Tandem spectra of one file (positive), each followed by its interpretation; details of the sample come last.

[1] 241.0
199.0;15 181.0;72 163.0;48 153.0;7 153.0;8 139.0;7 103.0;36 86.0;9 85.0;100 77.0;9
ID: Reads as inorganic or metal-containing ion. (p = 0.80). RT 2.2 min.

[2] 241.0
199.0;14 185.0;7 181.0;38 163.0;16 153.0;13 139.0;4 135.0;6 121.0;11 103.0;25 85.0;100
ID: Reads as inorganic or metal-containing ion. (p = 0.80). RT 2.3 min.

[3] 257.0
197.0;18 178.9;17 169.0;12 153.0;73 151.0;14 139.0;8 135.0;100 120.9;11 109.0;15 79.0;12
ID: Reads as inorganic or metal-containing ion. (p = 0.80). RT 2.3 min.

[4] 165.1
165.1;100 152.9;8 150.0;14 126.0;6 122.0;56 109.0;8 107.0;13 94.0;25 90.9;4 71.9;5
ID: Best ion formula, uncertain: C9H9O3+. This scan alone may not settle the call. (p = 0.72). RT 2.3 min.

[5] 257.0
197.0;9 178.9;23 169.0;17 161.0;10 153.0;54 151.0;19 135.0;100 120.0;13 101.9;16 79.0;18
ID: Reads as inorganic or metal-containing ion. (p = 0.80). RT 2.4 min.

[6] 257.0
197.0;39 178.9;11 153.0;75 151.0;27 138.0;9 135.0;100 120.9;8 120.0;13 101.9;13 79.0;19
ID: Reads as inorganic or metal-containing ion. (p = 0.80). RT 2.4 min.

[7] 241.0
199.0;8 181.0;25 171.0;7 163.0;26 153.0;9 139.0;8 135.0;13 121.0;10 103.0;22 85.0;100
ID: Reads as inorganic or metal-containing ion. (p = 0.80). RT 2.5 min.

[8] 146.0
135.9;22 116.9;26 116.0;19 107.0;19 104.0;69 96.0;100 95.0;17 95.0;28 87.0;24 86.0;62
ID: Reads as inorganic or metal-containing ion. This scan alone may not settle the call. (p = 0.75). RT 2.6 min.

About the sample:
MS platform: Maxis II HD Bruker q-TOF
Sample metadata: run type: standard
Project: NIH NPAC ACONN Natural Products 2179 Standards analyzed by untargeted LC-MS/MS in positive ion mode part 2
